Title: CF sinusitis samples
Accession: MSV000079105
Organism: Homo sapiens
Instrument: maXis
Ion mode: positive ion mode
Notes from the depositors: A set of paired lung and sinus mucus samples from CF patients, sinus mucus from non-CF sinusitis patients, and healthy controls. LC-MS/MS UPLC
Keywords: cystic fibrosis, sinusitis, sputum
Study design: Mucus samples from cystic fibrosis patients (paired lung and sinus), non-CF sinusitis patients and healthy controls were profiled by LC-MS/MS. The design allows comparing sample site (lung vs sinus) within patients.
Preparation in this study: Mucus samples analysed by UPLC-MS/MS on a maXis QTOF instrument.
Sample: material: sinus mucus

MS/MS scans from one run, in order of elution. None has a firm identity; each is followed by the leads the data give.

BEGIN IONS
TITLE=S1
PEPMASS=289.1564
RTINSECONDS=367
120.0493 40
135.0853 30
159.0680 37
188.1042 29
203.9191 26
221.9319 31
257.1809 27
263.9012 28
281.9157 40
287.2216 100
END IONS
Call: Tentative composition C12H27NaO4P+. This ion alone may not settle the call. Some main peaks are unassigned, so the spectrum may be mixed.

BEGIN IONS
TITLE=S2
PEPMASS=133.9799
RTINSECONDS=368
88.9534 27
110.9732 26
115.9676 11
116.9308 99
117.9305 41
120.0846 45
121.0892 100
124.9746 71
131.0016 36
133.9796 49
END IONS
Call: Likely inorganic or metal-containing ion. This scan alone may not settle the call.

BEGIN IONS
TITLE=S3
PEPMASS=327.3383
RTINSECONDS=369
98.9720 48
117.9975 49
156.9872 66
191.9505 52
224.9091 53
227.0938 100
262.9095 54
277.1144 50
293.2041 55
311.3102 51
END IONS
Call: Ion formula C20H43N2O+; adduct and structure open. This scan alone may not settle the call. Some main peaks are unassigned, so the spectrum may be mixed.

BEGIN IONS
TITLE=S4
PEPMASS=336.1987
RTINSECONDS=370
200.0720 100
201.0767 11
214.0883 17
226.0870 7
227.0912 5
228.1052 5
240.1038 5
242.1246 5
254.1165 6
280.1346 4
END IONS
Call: [M+H]+ of C22H25NO2; best candidate, uncertain: CC=CC1Oc2c(-c3ccccc3)c[nH]c(=O)c2C2C(C)CCCC12.
Possible structures for C22H25NO2 [M+H]+ (probability): CC=CC1Oc2c(-c3ccccc3)c[nH]c(=O)c2C2C(C)CCCC12 55%; CC1CCCC2C=CC(C)C3(C(=O)NC=C(c4ccccc4)C3=O)C12 3%; other 42%

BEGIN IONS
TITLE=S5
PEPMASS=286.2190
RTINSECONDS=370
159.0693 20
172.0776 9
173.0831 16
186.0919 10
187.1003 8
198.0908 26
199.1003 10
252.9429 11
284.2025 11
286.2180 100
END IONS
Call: Ion formula C19H28NO+; adduct and structure open.

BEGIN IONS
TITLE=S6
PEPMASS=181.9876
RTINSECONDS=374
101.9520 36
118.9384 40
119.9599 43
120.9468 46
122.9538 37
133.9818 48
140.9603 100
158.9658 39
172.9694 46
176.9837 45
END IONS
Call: Likely inorganic or metal-containing ion.

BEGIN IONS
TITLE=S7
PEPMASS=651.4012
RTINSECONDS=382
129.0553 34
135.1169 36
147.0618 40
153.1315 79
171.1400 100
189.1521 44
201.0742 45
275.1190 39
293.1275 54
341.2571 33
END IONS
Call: Ion formula C32H59O13+; adduct and structure open. This scan alone may not settle the call. Some main peaks are unassigned, so the spectrum may be mixed.

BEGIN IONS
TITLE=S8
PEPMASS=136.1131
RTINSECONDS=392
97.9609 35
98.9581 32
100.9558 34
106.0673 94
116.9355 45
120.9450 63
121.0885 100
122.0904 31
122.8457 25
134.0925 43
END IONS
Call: Ion formula C9H14N+; adduct and structure open. This scan alone may not settle the call. Some main peaks are unassigned, so the spectrum may be mixed.

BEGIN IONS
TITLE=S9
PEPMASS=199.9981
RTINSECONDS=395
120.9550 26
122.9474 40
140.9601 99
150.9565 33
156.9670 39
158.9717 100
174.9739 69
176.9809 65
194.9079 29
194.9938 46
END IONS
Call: Likely inorganic or metal-containing ion.

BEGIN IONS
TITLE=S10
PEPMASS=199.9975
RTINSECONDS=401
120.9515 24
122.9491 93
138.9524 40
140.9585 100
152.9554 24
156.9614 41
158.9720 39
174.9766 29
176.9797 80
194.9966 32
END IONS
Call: Likely inorganic or metal-containing ion.

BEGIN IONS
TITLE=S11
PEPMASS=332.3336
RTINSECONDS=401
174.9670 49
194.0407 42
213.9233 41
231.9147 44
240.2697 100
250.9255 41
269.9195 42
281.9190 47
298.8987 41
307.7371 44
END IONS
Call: Tentatively Benzyl-dimethyl-tetradecylammonium, CCCCCCCCCCCCCC[N+](C)(C)Cc1ccccc1 or a related isomer (C23H42N, [M]+). Some main peaks are unassigned, so the spectrum may be mixed.

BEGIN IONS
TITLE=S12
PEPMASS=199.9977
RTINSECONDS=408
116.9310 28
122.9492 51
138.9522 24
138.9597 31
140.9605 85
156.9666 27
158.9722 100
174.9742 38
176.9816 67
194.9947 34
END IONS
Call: Likely inorganic or metal-containing ion.

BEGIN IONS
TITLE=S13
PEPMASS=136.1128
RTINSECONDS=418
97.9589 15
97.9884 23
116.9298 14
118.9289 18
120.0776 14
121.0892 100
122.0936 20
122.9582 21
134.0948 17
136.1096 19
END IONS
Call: Ion formula C9H14N+; adduct and structure open. Some main peaks are unassigned, so the spectrum may be mixed.

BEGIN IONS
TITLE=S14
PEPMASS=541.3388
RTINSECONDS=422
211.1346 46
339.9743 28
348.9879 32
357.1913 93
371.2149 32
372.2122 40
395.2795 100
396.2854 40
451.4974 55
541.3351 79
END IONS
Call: Tentative composition C27H50NaO9+. Some main peaks are unassigned, so the spectrum may be mixed.

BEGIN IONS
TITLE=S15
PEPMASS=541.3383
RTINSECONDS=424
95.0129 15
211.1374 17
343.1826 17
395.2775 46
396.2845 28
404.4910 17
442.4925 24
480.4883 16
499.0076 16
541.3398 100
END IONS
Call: Tentative composition C27H50NaO9+. This scan alone may not settle the call. Some main peaks are unassigned, so the spectrum may be mixed.

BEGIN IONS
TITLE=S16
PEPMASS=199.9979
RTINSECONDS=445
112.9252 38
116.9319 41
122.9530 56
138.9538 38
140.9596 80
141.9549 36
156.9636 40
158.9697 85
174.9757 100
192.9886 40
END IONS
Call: Likely inorganic or metal-containing ion.

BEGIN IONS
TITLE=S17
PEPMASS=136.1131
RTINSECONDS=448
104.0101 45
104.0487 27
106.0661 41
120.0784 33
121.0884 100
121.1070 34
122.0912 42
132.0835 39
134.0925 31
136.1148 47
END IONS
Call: Ion formula C9H14N+; adduct and structure open. Some main peaks are unassigned, so the spectrum may be mixed.

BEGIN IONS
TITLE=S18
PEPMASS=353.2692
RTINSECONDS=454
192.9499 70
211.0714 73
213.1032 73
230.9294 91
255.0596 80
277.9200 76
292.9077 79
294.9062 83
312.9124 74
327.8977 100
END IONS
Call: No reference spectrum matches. No confident formula.

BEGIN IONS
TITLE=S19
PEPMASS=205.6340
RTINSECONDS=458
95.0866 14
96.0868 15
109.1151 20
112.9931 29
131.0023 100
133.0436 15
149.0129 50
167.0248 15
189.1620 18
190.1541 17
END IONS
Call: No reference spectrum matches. No confident formula.

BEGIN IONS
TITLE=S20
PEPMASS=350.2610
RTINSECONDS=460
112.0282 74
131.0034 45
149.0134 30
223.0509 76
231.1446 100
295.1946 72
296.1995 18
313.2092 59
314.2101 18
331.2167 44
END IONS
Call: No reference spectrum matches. No confident formula.

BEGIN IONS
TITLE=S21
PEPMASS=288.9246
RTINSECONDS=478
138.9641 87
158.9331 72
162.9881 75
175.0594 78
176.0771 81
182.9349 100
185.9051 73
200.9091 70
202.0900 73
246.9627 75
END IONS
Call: Likely inorganic or metal-containing ion.

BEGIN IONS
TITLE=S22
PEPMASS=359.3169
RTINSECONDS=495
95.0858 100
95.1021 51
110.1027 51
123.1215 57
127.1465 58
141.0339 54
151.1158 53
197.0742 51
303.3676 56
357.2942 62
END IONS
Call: Ion formula C21H43O4+; adduct and structure open. This scan alone may not settle the call. Some main peaks are unassigned, so the spectrum may be mixed.

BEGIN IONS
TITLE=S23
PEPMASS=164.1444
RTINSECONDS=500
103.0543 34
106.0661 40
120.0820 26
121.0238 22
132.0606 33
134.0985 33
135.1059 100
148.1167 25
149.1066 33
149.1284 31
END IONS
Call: C11H18N+; most likely C11H17N as [M+H]+. No structure assigned. Some main peaks are unassigned, so the spectrum may be mixed.

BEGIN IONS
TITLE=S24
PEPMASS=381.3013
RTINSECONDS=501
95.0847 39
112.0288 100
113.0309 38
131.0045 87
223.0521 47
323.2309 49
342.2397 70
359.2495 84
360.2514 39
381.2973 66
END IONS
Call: Ion formula C21H42NaO4+; adduct and structure open. This ion alone may not settle the call. Some main peaks are unassigned, so the spectrum may be mixed.

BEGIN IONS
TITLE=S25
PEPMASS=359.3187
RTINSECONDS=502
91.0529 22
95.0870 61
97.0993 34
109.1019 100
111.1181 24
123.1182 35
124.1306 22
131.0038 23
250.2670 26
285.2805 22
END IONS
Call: Ion formula C21H43O4+; adduct and structure open. Some main peaks are unassigned, so the spectrum may be mixed.

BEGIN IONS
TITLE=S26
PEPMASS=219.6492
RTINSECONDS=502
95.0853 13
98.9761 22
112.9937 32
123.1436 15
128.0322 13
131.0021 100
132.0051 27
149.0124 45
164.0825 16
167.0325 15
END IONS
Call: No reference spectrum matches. No confident formula.

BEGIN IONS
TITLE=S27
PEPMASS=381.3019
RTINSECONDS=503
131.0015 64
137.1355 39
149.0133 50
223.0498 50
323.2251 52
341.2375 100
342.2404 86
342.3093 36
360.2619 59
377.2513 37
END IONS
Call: Tentative composition C21H42NaO4+. This ion alone may not settle the call. Some main peaks are unassigned, so the spectrum may be mixed.

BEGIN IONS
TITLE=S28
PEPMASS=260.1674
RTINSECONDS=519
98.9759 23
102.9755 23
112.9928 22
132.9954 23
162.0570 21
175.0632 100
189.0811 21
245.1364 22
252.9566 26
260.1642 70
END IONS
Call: C16H22NO2+; most likely C16H21NO2 as [M+H]+. No structure assigned. Some main peaks are unassigned, so the spectrum may be mixed.

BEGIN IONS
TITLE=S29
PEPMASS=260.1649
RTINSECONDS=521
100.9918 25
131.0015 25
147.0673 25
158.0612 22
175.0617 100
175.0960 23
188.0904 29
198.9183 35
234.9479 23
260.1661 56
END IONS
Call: Ion formula C16H22NO2+; adduct and structure open. This scan alone may not settle the call. Some main peaks are unassigned, so the spectrum may be mixed.

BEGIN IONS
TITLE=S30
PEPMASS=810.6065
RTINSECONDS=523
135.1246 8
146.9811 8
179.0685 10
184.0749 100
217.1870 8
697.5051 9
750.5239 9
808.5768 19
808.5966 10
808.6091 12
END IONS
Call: Likely the lipid PC 38:4 (C46H84NO8P, [M+H]+).
